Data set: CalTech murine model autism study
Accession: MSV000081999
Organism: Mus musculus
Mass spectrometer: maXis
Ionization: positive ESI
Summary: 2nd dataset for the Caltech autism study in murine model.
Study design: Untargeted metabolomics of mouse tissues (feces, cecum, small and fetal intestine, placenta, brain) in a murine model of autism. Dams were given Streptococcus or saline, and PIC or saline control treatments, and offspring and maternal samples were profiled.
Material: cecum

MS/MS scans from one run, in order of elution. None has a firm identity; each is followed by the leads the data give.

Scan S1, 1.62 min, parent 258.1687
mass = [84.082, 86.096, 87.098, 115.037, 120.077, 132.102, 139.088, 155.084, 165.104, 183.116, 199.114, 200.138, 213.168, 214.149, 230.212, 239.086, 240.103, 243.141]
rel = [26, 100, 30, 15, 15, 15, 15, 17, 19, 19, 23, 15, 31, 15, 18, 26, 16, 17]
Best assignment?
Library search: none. No formula scored well. Small ions: 86.096 C5H12N+. Commonly read as 86.096 (leucine or isoleucine immonium), though other structures fit.

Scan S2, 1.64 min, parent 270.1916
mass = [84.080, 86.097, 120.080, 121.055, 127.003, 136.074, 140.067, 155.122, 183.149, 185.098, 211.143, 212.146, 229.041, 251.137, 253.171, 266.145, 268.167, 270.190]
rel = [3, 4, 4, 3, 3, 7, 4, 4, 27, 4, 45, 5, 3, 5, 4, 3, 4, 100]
annotation = ["C5H10N+ (C7H14N4O2 lost)", "C5H12N+ (C7H12N4O2 lost)", "C8H10N+ (C4H14N4O2 lost)", "", "", "", "", "", "C10H19N2O+ (C2H5N3O lost)", "", "C11H19N2O2+ (CH5N3 lost)", "", "", "", "", "", "", "C12H24N5O2+ (precursor)"]
What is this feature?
Ion formula probably C12H24N5O2+. (p = 0.58).
Possible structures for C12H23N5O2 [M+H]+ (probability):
- cyclo(L-Leu-Arg), CC(C)CC1NC(=O)C(CCCNC(=N)N)NC1=O: 29%
- something else: 71%

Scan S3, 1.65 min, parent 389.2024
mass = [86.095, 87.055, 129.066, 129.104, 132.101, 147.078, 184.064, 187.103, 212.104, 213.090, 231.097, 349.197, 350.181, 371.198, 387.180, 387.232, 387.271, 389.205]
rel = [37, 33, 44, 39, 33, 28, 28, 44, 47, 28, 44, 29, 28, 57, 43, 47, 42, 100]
annotation = ["C5H12N+", "C3H7N2O+", "C5H9N2O2+", "", "C6H14NO2+", "", "", "", "", "C14H13O2+ (C2H16N4O5 lost)", "C9H15N2O5+ (C7H14N2O2 lost)", "C15H29N2O7+ (CN2 lost)", "", "", "", "", "", "C16H29N4O7+ (precursor)"]
Which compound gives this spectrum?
Ion formula probably C16H29N4O7+. This scan alone may not settle the call. (p = 0.68)

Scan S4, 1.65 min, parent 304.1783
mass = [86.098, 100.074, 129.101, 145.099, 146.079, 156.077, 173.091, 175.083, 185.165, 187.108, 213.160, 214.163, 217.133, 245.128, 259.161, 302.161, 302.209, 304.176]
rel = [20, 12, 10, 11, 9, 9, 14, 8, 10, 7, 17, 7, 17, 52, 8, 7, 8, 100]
annotation = ["", "", "C6H13N2O+ (C9H9N3O lost)", "", "", "C6H10N3O2+ (C9H12N2 lost)", "", "", "", "", "", "", "C13H17N2O+ (C2H5N3O lost)", "C14H17N2O2+ (CH5N3 lost)", "", "", "", "C15H22N5O2+ (precursor)"]
What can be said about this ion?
Ion formula probably C15H22N5O2+. This scan alone may not settle the call. (p = 0.67).
Possible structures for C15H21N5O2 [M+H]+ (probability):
- N=C(N)NCCCC1NC(=O)C(Cc2ccccc2)NC1=O: 47%
- something else: 53%

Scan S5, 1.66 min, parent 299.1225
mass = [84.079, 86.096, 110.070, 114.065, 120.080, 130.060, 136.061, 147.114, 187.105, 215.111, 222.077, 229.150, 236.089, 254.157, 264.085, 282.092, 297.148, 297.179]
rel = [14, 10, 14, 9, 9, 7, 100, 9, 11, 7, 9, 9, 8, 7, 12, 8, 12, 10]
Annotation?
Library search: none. No formula scored well. Mass differences fit H2O + NH3 to 264.085. Small ions: 120.080 C8H10N+, 114.065 C4H8N3O+, 86.096 C5H12N+.

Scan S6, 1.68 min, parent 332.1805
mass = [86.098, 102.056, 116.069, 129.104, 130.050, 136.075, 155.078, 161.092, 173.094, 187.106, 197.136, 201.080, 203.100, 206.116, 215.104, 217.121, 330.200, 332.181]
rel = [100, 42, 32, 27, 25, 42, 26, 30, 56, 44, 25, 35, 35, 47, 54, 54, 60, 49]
annotation = ["C5H12N+", "C4H8NO2+", "", "", "C5H8NO3+", "C8H10NO+ (C6H16N2O5 lost)", "", "C6H13N2O3+ (C8H13NO3 lost)", "", "C8H15N2O3+ (C6H11NO3 lost)", "", "", "", "C12H16NO2+ (C2H10N2O4 lost)", "", "", "", "C14H26N3O6+ (precursor)"]
What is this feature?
Likely formula C14H25N3O6 ([M+H]+, ion C14H26N3O6+). This scan alone may not settle the call. (p = 0.90)

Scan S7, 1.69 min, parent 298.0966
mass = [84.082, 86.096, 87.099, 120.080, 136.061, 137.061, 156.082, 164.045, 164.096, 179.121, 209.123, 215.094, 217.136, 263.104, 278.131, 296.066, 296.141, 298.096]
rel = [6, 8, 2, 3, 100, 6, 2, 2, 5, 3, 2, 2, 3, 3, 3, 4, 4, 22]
annotation = ["", "C5H12N+", "", "", "C5H6N5+ (C6H10O3S lost)", "C8H9O2+ (C3H7N5OS lost)", "", "", "", "", "", "", "", "", "", "", "", "C11H16N5O3S+ (precursor)"]
What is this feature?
[M+H]+ of C11H15N5O3S; probably 5'-methylthioadenosine, CSCC1OC(n2cnc3c(N)ncnc32)C(O)C1O or a near isomer. (p = 0.72).
Possible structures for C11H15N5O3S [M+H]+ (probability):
- 5'-methylthioadenosine, CSCC1OC(n2cnc3c(N)ncnc32)C(O)C1O: 36%
- something else: 64%

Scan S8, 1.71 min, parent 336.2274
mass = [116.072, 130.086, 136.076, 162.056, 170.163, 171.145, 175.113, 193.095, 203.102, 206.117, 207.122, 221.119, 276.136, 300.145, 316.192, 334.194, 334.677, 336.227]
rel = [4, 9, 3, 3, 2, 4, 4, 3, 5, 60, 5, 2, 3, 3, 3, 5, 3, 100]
annotation = ["C5H10NO2+", "C6H12NO2+", "C8H10NO+", "C9H8NO2+ (C9H22N2O lost)", "", "", "", "", "", "C12H16NO2+ (C6H14N2O lost)", "", "", "", "", "", "", "", "C18H30N3O3+ (precursor)"]
Which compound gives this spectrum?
Likely formula C18H29N3O3 ([M+H]+, ion C18H30N3O3+). Class: Phenols. This scan alone may not settle the call. (p = 0.92).
Possible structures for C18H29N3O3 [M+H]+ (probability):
- CC(=O)NCCCCNCCCNC(=O)CCc1ccc(O)cc1 (in silico): 20%
- something else: 80%

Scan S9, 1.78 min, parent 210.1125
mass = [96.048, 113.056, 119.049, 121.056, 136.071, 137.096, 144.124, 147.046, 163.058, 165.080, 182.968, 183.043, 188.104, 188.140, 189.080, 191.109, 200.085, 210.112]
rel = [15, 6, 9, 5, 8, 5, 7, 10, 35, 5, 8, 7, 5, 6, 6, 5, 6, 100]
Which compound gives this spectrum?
Likely formula C11H15NO3 ([M+H]+, ion C11H16NO3+).

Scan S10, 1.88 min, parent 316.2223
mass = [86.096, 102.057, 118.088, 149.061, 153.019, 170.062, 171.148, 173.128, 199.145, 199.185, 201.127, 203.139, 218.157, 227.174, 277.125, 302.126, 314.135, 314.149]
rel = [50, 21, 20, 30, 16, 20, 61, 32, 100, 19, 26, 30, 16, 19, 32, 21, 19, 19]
annotation = ["C5H12N+", "", "", "", "C7H5O4+ (C8H25N3 lost)", "", "C9H19N2O+ (C6H11NO3 lost)", "C8H17N2O2+ (C7H13NO2 lost)", "C10H19N2O2+ (C5H11NO2 lost)", "", "C14H17O+ (CH13N3O3 lost)", "C9H19N2O3+ (C6H11NO lost)", "", "C12H23N2O2+ (C3H7NO2 lost)", "", "", "", ""]
Identity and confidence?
Likely formula C15H29N3O4 ([M+H]+, ion C15H30N3O4+). This scan alone may not settle the call. (p = 0.77)

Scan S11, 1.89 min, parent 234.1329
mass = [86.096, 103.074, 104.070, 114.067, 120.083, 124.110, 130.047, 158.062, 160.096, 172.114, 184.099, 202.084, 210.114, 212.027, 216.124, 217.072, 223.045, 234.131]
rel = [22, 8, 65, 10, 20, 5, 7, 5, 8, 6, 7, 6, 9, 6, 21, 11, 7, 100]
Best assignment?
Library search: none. Tentative formulas, best first: C10H20NO5+, score 0.88. The first would be C10H19NO5 as [M+H]+. Assuming C10H20NO5+: fragment formulas: 216.124 C10H18NO4+, 160.096 C7H14NO3+, 104.070 C4H10NO2+, 103.074 C5H11O2+, 86.096 C5H12N+.

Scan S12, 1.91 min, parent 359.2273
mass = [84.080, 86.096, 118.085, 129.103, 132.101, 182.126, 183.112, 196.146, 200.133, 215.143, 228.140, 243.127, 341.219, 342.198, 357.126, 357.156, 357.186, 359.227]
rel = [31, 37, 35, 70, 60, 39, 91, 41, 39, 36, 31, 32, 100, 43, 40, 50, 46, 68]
annotation = ["C5H10N+", "C5H12N+", "C5H12NO2+", "C6H13N2O+", "C6H14NO2+", "", "C9H15N2O2+ (C7H16N2O3 lost)", "", "", "", "", "", "C16H29N4O4+ (H2O lost)", "", "", "", "", "C16H31N4O5+ (precursor)"]
Identity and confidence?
Ion formula probably C16H31N4O5+. (p = 0.58)

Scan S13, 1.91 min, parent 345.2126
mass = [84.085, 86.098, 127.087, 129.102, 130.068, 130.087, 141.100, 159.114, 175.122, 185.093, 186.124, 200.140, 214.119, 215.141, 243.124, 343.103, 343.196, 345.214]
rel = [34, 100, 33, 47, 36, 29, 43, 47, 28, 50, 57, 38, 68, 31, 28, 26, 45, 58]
annotation = ["", "", "C6H11N2O+", "C6H13N2O+", "", "C6H12NO2+", "", "", "C11H15N2+ (C4H14N2O5 lost)", "C8H13N2O3+ (C7H16N2O2 lost)", "C8H16N3O2+ (C7H13NO3 lost)", "", "C9H16N3O3+ (C6H13NO2 lost)", "", "", "", "", "C15H29N4O5+ (precursor)"]
What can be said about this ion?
Likely formula C15H28N4O5 ([M+H]+, ion C15H29N4O5+). This scan alone may not settle the call. (p = 0.91)

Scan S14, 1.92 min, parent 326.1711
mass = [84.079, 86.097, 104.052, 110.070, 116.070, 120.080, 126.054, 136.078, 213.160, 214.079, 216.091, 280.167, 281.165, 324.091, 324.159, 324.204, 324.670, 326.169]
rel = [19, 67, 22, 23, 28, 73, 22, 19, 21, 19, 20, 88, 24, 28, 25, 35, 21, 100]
annotation = ["C5H10N+", "C5H12N+", "", "C5H8N3+", "C5H10NO2+", "C8H10N+", "C6H8NO2+", "", "C11H21N2O2+ (C4H3NO3 lost)", "", "", "C14H22N3O3+ (CH2O2 lost)", "", "", "", "", "", "C15H24N3O5+ (precursor)"]
Which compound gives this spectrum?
Ion formula probably C15H24N3O5+. This scan alone may not settle the call. (p = 0.81)

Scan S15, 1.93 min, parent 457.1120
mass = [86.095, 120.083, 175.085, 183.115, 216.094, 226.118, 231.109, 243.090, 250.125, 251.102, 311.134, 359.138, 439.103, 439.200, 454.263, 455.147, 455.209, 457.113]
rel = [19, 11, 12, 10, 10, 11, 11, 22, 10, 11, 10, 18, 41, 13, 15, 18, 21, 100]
annotation = ["C5H12N+", "", "C10H11N2O+", "", "", "", "", "", "", "", "C13H19N4O5+ (C4H3O4P lost)", "", "C17H20N4O8P+ (H2O lost)", "", "", "", "", "C17H22N4O9P+ (precursor)"]
Annotation?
Tentatively flavin mononucleotide, Cc1cc2nc3c(O)nc(=O)nc-3n(CC(O)C(O)C(O)COP(=O)(O)O)c2cc1C (C17H21N4O9P, [M+H]+). Class: Pteridines and derivatives. (p = 0.57).
Possible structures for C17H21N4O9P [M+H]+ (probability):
- flavin mononucleotide, Cc1cc2nc3c(O)nc(=O)nc-3n(CC(O)C(O)C(O)COP(=O)(O)O)c2cc1C: 57%
- Cc1ccc2c(nc3c(=O)[nH]c(=O)nc-3n2CC(O)C(O)C(O)COP(=O)(O)O)c1C: 9%
- Cc1cc2nc3c(=O)[nH]c(=O)nc-3n(CC(O)C(OP(=O)(O)O)C(O)CO)c2cc1C: 8%
- Cc1cc2nc3c(=O)[nH]c(=O)nc-3n(CC(O)C(O)C(CO)OP(=O)(O)O)c2cc1C: 7%
- Cc1cc2nc3c(=O)[nH]c(=O)nc-3n(CC(OP(=O)(O)O)C(O)C(O)CO)c2cc1C: 4%
- something else: 15%

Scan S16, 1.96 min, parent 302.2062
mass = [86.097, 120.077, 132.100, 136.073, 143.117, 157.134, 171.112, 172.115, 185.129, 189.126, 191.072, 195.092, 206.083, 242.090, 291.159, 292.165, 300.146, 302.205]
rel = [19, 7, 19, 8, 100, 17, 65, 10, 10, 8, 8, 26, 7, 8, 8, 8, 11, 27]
annotation = ["C5H12N+", "C3H10N3O2+ (C11H18O2 lost)", "", "", "C7H15N2O+ (C7H13NO3 lost)", "C8H17N2O+ (C6H11NO3 lost)", "C8H15N2O2+ (C6H13NO2 lost)", "", "C9H17N2O2+ (C5H11NO2 lost)", "", "", "", "", "", "", "", "", "C14H28N3O4+ (precursor)"]
What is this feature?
Likely formula C14H27N3O4 ([M+H]+, ion C14H28N3O4+). This scan alone may not settle the call. (p = 0.93).
Possible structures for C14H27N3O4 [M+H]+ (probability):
- Ala-Leu-Val, CC(C)CC(NC(=O)C(C)N)C(=O)NC(C(=O)O)C(C)C: 16%
- Ala-Ile-Val, CCC(C)C(NC(=O)C(C)N)C(=O)NC(C(=O)O)C(C)C: 8%
- Ala-Val-Leu, CC(C)CC(NC(=O)C(NC(=O)C(C)N)C(C)C)C(=O)O: 3%
- something else: 73%

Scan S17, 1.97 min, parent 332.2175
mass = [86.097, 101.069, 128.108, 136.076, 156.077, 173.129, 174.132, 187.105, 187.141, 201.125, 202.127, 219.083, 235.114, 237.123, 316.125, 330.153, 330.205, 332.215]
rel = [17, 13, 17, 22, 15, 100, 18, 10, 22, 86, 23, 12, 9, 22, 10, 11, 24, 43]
annotation = ["C5H12N+", "", "C7H14NO+", "C8H10NO+ (C7H20N2O4 lost)", "C6H10N3O2+ (C9H20O3 lost)", "C8H17N2O2+ (C7H13NO3 lost)", "", "", "", "", "", "", "", "C12H17N2O3+ (C3H13NO2 lost)", "", "", "", "C15H30N3O5+ (precursor)"]
Best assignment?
Ion formula probably C15H30N3O5+. (p = 0.58).
Possible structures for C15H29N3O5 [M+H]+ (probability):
- Ser-Leu-Leu, CC(C)CC(NC(=O)C(CC(C)C)NC(=O)C(N)CO)C(=O)O: 19%
- Ser-Ile-Ile, CCC(C)C(NC(=O)C(NC(=O)C(N)CO)C(C)CC)C(=O)O: 10%
- Thr-Val-Leu, CC(C)CC(NC(=O)C(NC(=O)C(N)C(C)O)C(C)C)C(=O)O: 7%
- Ser-Ile-Leu, CCC(C)C(NC(=O)C(N)CO)C(=O)NC(CC(C)C)C(=O)O: 6%
- Ser-Leu-Ile, CCC(C)C(NC(=O)C(CC(C)C)NC(=O)C(N)CO)C(=O)O: 5%
- something else: 53%

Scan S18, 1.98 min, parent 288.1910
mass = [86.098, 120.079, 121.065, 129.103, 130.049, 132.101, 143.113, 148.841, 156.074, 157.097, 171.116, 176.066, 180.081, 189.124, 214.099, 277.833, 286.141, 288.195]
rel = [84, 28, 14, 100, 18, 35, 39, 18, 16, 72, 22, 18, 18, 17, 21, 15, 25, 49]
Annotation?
Likely formula C13H25N3O4 ([M+H]+, ion C13H26N3O4+).

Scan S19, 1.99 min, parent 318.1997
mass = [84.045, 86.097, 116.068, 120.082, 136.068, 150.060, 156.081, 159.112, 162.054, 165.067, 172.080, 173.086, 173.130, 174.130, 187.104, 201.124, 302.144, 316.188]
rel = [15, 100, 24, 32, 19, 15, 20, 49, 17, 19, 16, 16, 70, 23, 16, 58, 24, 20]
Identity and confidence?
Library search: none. No formula scored well. Small ions: 156.081 C11H10N+, 86.097 C5H12N+, 84.045 C4H6NO+. Commonly read as 86.097 (leucine or isoleucine immonium), 84.045 (glutamate or glutamine fragment), though other structures fit.

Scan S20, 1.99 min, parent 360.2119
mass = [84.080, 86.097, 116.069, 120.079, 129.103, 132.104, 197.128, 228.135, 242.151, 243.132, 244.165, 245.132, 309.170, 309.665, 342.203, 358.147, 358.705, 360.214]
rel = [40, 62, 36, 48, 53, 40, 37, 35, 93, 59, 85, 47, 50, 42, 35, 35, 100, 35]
annotation = ["C5H10N+", "C5H12N+", "C5H10NO2+", "C8H10N+", "C6H13N2O+", "", "C10H17N2O2+ (C6H13NO4 lost)", "C10H18N3O3+ (C6H12O3 lost)", "", "C11H19N2O4+ (C5H11NO2 lost)", "C11H22N3O3+ (C5H8O3 lost)", "", "", "", "C16H28N3O5+ (H2O lost)", "", "", "C16H30N3O6+ (precursor)"]
What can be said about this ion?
Ion formula probably C16H30N3O6+. This scan alone may not settle the call. (p = 0.79).
Possible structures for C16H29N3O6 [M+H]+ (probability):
- Leu-Glu-Val, CC(C)CC(N)C(=O)NC(CCC(=O)O)C(=O)NC(C(=O)O)C(C)C: 10%
- Ile-Glu-Val, CCC(C)C(N)C(=O)NC(CCC(=O)O)C(=O)NC(C(=O)O)C(C)C: 10%
- Val-Glu-Ile, CCC(C)C(NC(=O)C(CCC(=O)O)NC(=O)C(N)C(C)C)C(=O)O: 6%
- Val-Glu-Leu, CC(C)CC(NC(=O)C(CCC(=O)O)NC(=O)C(N)C(C)C)C(=O)O: 5%
- something else: 69%

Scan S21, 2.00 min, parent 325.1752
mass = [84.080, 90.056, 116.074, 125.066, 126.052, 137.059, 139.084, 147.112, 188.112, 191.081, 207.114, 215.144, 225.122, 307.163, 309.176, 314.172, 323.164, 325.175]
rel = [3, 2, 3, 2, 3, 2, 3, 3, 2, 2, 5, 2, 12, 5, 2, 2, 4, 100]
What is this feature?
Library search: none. No formula scored well. Mass differences fit H2O to 307.163. Small ions: 90.056 C3H8NO2+, 84.080 C5H10N+. Commonly read as 84.080 (lysine or pipecolate immonium), though other structures fit.

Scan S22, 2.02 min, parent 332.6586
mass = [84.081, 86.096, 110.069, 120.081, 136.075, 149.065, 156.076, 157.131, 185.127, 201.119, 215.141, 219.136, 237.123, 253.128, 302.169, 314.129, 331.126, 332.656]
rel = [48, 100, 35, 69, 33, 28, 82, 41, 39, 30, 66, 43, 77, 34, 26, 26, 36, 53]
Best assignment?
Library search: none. No formula scored well. Small ions: 120.081 C8H10N+, 86.096 C5H12N+, 84.081 C5H10N+. Commonly read as 120.081 (phenylalanine immonium), 86.096 (leucine or isoleucine immonium), 84.081 (lysine or pipecolate immonium), though other structures fit.

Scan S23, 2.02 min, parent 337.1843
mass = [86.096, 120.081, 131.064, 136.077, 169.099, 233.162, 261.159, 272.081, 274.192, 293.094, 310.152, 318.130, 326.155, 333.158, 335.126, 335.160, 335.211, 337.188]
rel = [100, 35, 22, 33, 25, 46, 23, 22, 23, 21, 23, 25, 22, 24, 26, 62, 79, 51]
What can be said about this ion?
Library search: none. No formula scored well. Small ions: 120.081 C8H10N+, 86.096 C5H12N+. Commonly read as 120.081 (phenylalanine immonium), 86.096 (leucine or isoleucine immonium), though other structures fit.

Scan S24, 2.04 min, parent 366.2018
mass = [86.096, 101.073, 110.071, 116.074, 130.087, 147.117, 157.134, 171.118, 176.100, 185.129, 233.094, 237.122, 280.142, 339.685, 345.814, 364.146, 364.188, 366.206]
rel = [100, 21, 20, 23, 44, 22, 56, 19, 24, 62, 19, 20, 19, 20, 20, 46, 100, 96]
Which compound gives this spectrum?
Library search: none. Tentative formulas, best first: C18H28N3O5+, score 0.12. Small ions: 171.118 C13H15+, 147.117 C11H15+, 86.096 C5H12N+. Commonly read as 86.096 (leucine or isoleucine immonium), though other structures fit.

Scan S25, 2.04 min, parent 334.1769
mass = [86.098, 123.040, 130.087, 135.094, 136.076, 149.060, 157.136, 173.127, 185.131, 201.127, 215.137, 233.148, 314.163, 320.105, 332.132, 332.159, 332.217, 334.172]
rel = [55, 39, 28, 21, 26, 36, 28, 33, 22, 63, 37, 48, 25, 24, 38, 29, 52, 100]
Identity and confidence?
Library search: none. No formula scored well. Small ions: 130.087 C6H12NO2+.
